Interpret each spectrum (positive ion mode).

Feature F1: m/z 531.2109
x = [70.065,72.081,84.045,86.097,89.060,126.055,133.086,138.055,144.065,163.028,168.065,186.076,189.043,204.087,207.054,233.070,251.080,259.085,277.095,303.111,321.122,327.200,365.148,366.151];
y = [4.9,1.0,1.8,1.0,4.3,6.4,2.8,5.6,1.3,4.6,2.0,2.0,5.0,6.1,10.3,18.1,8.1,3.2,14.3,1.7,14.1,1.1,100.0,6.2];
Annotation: By mass alone: 138.055 C7H8NO2+, 126.055 C6H8NO2+. tR 131 s.

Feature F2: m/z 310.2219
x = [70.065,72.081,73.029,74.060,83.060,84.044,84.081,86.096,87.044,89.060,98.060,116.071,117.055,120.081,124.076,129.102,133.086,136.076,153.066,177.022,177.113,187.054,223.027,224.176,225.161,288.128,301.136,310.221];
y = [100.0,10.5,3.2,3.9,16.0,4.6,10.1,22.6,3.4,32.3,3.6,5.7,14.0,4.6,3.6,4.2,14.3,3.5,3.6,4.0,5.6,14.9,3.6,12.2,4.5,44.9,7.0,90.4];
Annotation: Tentative composition C14H32NO6+. A better scan would help confirm this. tR 132 s.
Peaks:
- 70.065 C4H8N+
- 72.081 C4H10N+
- 84.044 C4H6NO+
- 84.081 C5H10N+
- 86.096 C5H12N+
- 89.060 C4H9O2+
- 116.071 C5H10NO2+ (loss of C9H22O4)
- 117.055 C5H9O3+ (loss of C9H23NO3)
- 120.081 C8H10N+ (loss of C6H22O6)
- 177.113 C8H17O4+ (loss of C6H15NO2)
- 310.221 C14H32NO6+ precursor

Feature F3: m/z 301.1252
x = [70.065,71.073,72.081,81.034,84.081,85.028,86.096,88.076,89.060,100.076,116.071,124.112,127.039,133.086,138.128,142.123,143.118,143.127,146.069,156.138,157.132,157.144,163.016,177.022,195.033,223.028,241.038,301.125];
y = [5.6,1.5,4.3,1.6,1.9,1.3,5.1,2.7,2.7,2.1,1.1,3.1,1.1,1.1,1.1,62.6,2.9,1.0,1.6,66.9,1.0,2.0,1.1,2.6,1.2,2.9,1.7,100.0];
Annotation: Tentative composition C12H22NaO7+. This ion alone may not settle the call. Some main peaks are unassigned, so the spectrum may be mixed. tR 132 s.

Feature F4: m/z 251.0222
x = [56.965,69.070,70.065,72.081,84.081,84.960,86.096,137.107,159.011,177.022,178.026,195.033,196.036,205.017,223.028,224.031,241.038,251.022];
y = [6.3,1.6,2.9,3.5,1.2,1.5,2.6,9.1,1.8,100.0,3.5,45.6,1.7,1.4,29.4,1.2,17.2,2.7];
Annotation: Likely calcium adduct ion: CaC10H11O5+. tR 133 s.

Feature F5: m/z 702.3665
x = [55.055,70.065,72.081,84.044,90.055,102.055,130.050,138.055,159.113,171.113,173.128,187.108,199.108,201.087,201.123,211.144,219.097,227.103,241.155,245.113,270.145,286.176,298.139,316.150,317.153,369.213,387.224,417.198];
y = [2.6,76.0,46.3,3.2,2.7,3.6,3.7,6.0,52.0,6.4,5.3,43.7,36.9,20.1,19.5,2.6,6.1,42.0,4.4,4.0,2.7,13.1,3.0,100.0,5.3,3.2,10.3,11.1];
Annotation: Tentative composition C30H52N7O12+. tR 134 s.
Peaks:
- 70.065 C4H8N+
- 72.081 C4H10N+
- 138.055 C7H8NO2+
- 159.113 C7H15N2O2+
- 171.113 C8H15N2O2+
- 173.128 C8H17N2O2+
- 187.108 C8H15N2O3+
- 199.108 C9H15N2O3+
- 201.087 C8H13N2O4+
- 201.123 C9H17N2O3+
- 219.097 C8H15N2O5+
- 227.103 C10H15N2O4+
- 241.155 C12H21N2O3+
- 245.113 C10H17N2O5+
- 286.176 C13H24N3O4+
- 316.150 C13H22N3O6+

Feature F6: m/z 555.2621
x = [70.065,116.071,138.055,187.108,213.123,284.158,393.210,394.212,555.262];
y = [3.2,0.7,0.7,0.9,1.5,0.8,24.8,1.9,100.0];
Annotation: Mass differences fit C6H10O5 to 393.210. By mass alone: 70.065 C4H8N+. tR 135 s.

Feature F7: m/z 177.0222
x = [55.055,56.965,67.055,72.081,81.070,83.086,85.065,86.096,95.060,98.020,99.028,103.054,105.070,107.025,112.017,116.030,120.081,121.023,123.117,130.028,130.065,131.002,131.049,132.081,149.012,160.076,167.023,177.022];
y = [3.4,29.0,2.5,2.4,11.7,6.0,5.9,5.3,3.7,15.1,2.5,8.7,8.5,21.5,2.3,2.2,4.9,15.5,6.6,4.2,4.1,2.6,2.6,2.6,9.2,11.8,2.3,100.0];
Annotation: By mass alone: 85.065 C5H9O+, 81.070 C6H9+, 67.055 C5H7+, 55.055 C4H7+. tR 136 s.

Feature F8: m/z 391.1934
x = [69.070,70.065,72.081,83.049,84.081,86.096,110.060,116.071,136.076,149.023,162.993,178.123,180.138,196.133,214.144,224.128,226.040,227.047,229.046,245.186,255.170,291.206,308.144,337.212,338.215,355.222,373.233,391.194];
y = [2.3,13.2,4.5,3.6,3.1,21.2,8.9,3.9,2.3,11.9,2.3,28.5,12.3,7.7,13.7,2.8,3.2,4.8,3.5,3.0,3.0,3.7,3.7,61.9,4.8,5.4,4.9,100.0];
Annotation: By mass alone: 116.071 C5H10NO2+, 110.060 C6H8NO+, 86.096 C5H12N+, 83.049 C5H7O+, 72.081 C4H10N+, 70.065 C4H8N+. tR 136 s.

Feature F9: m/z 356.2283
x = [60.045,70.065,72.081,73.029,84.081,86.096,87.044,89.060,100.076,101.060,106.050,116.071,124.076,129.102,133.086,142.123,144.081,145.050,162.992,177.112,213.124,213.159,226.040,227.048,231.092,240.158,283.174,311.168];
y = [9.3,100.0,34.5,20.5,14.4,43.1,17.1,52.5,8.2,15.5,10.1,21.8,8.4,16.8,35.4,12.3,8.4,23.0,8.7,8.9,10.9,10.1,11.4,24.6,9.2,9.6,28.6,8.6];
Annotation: Tentative composition C15H34NO8+. This ion alone may not settle the call. tR 137 s.
Peaks:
- 60.045 C2H6NO+
- 70.065 C4H8N+
- 72.081 C4H10N+
- 73.029 C3H5O2+
- 84.081 C5H10N+
- 86.096 C5H12N+
- 87.044 C4H7O2+
- 89.060 C4H9O2+
- 100.076 C5H10NO+
- 101.060 C5H9O2+
- 106.050 C3H8NO3+
- 116.071 C5H10NO2+
- 124.076 C7H10NO+
- 142.123 C8H16NO+
- 144.081 C10H10N+
- 145.050 C6H9O4+
- 177.112 C8H17O4+ (loss of C7H17NO4)
- 283.174 C12H27O7+ (loss of C3H7NO)

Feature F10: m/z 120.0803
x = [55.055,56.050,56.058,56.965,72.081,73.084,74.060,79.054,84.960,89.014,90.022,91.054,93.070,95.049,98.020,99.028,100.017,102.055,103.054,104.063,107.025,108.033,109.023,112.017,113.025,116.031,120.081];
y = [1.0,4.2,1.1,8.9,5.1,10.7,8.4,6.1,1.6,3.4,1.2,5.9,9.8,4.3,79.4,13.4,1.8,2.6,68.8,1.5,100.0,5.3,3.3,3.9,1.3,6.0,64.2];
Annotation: Composition C8H10N+; not identified further. A better scan would help confirm this. Some main peaks are unassigned, so the spectrum may be mixed. tR 138 s.

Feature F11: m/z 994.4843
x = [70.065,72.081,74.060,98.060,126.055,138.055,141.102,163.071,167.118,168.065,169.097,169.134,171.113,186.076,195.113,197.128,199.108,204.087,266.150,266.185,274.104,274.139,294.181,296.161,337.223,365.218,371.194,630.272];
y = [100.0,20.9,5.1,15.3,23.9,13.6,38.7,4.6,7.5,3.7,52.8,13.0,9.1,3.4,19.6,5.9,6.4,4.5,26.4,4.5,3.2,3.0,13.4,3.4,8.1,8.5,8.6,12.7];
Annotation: By mass alone: 171.113 C8H15N2O2+, 169.134 C9H17N2O+, 169.097 C8H13N2O2+, 167.118 C9H15N2O+, 141.102 C7H13N2O+, 138.055 C7H8NO2+, 126.055 C6H8NO2+, 98.060 C5H8NO+, 74.060 C3H8NO+, 72.081 C4H10N+, 70.065 C4H8N+. tR 138 s.

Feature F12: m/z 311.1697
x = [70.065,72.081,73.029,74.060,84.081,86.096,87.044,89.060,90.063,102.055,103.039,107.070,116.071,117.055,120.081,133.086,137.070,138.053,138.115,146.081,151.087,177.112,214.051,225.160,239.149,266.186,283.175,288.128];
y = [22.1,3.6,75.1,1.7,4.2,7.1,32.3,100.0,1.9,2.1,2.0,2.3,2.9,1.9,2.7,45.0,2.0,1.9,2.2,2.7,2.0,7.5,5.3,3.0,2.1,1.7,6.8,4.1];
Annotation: By mass alone: 89.060 C4H9O2+, 87.044 C4H7O2+, 86.096 C5H12N+, 73.029 C3H5O2+, 70.065 C4H8N+. tR 139 s.

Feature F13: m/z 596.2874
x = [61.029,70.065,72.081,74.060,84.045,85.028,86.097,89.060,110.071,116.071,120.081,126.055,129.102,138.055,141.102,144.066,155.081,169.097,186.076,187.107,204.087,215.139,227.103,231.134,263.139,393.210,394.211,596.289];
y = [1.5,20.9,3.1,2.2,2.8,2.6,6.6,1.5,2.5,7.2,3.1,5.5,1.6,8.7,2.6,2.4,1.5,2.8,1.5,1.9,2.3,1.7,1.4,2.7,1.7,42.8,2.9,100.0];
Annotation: C24H47NNaO14+; most likely C24H47NO14 as [M+Na]+. No structure assigned. This ion alone may not settle the call. tR 139 s.
Peaks:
- 70.065 C4H8N+
- 72.081 C4H10N+
- 74.060 C3H8NO+
- 84.045 C4H6NO+
- 85.028 C4H5O2+
- 86.097 C5H12N+
- 116.071 C5H10NO2+
- 120.081 C8H10N+
- 126.055 C6H8NO2+
- 138.055 C7H8NO2+
- 144.066 C6H10NO3+
- 204.087 C8H14NO5+
- 393.210 C16H34NaO9+
- 596.289 C24H47NNaO14+ precursor

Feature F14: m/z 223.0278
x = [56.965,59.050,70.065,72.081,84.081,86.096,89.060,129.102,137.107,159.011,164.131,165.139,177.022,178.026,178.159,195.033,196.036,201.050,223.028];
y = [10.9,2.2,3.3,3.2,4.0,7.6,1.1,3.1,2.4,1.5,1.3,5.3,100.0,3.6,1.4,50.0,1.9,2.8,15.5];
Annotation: Likely calcium adduct ion: CaC9H11O4+. tR 140 s.

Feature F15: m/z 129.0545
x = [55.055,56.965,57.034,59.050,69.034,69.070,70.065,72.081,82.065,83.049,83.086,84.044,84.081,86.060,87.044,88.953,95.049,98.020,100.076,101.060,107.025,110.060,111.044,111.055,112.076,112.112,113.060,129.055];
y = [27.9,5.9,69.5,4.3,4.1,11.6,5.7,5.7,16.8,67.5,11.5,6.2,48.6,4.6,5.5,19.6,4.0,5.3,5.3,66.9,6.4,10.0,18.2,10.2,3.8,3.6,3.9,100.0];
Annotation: Mass differences fit H2O to 111.044, CO to 101.060, CH2O2 to 83.049, C2H2O3 to 55.055. By mass alone: 113.060 C6H9O2+, 111.044 C6H7O2+, 101.060 C5H9O2+, 95.049 C6H7O+, 87.044 C4H7O2+, 84.044 C4H6NO+, 83.049 C5H7O+, 69.070 C5H9+, 69.034 C4H5O+, 59.050 C3H7O+, 57.034 C3H5O+, 55.055 C4H7+. tR 141 s.

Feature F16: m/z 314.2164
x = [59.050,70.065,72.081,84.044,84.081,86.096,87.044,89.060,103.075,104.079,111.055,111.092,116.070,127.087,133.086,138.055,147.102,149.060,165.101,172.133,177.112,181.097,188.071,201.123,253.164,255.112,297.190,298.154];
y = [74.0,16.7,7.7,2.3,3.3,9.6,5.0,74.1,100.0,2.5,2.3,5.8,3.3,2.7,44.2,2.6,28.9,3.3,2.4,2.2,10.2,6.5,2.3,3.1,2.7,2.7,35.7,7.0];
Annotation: [M+NH4]+ of C13H28O7, probably hexaethylene glycol monomethyl ether, COCCOCCOCCOCCOCCOCCO. Class: Organooxygen compounds. tR 142 s.
Ranked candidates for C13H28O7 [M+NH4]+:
- hexaethylene glycol monomethyl ether, COCCOCCOCCOCCOCCOCCO: 0.77
- other: 0.23
Peaks:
- 59.050 C3H7O+
- 87.044 C4H7O2+
- 89.060 C4H9O2+
- 103.075 C5H11O2+ (piece *CCOCCOC)
- 147.102 C7H15O3+ (piece *CCOCCOCCOC)
- 297.190 C13H29O7+ (loss of NH3)

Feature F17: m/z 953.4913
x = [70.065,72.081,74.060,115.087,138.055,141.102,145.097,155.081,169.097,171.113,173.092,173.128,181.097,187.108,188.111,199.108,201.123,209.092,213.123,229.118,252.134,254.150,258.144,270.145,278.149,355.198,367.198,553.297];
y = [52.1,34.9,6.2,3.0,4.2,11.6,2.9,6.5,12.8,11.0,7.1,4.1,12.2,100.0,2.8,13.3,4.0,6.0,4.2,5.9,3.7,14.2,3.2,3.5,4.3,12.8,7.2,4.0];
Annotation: By mass alone: 173.092 C7H13N2O3+, 171.113 C8H15N2O2+, 169.097 C8H13N2O2+, 155.081 C7H11N2O2+, 141.102 C7H13N2O+, 74.060 C3H8NO+, 72.081 C4H10N+, 70.065 C4H8N+. tR 142 s.

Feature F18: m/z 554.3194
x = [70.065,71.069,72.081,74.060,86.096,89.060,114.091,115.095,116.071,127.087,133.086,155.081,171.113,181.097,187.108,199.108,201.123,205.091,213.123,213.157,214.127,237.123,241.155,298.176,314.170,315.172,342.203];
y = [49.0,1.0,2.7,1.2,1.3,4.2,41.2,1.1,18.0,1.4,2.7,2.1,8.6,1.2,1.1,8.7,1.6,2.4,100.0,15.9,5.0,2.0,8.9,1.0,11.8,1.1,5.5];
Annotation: By mass alone: 171.113 C8H15N2O2+, 116.071 C5H10NO2+, 114.091 C6H12NO+, 70.065 C4H8N+. tR 144 s.

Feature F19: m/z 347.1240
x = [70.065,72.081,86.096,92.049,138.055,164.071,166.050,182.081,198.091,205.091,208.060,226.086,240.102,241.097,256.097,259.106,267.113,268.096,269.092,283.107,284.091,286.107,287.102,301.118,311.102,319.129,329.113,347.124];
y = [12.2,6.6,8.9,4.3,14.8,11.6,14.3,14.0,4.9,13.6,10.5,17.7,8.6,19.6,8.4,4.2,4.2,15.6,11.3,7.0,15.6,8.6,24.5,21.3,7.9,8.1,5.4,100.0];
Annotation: C17H19N2O6+; most likely C17H18N2O6 as [M+H]+. No structure assigned. tR 144 s.
Peaks:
- 70.065 C4H8N+
- 72.081 C4H10N+
- 86.096 C5H12N+
- 92.049 C6H6N+
- 138.055 C7H8NO2+
- 164.071 C9H10NO2+ (loss of C8H9NO4)
- 166.050 C8H8NO3+ (loss of C9H11NO3)
- 182.081 C9H12NO3+ (loss of C8H7NO3)
- 198.091 C13H12NO+ (loss of C4H7NO5)
- 208.060 C10H10NO4+ (loss of C7H9NO2)
- 226.086 C14H12NO2+ (loss of C3H7NO4)
- 240.102 C15H14NO2+ (loss of C2H5NO4)
- 241.097 C14H13N2O2+ (loss of C3H6O4)
- 256.097 C15H14NO3+ (loss of C2H5NO3)
- 267.113 C16H15N2O2+ (loss of CH4O4)
- 268.096 C16H14NO3+ (loss of CH5NO3)
- 269.092 C15H13N2O3+ (loss of C2H6O3)
- 283.107 C16H15N2O3+ (loss of CH2O2 + H2O)
- 284.091 C16H14NO4+ (loss of CH5NO2)
- 286.107 C16H16NO4+ (loss of CH3NO2)
- 287.102 C15H15N2O4+ (loss of C2H4O2)
- 301.118 C16H17N2O4+ (loss of CH2O2)
- 311.102 C17H15N2O4+ (loss of 2 H2O)
- 319.129 C16H19N2O5+ (loss of CO)
- 329.113 C17H17N2O5+ (loss of H2O)
- 347.124 C17H19N2O6+ precursor

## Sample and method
Organism: Homo sapiens
Instrument: Q Exactive
Study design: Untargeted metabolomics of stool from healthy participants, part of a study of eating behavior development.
Run details: method: C18 RP-UHPLC, Q Exactive, positive mode; material: stool; extract: ethanol-water (9:1); clinical group: healthy
Data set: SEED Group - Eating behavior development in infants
Keywords: Metabolomics
